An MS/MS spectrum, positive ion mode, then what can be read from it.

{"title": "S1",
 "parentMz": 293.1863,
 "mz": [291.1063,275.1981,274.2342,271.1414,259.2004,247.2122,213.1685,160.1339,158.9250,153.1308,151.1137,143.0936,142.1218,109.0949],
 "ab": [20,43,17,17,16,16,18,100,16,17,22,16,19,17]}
Ion formula probably C16H25N2O3+. Retention 5.4 min.

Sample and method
Source: Cyanobacteria
Instrument: maXis
Preparation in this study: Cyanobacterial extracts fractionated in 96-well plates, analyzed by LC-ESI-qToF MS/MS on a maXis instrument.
Method: LC-ESI-qToF MS/MS, maXis
Title: Cyanobacteria
MassIVE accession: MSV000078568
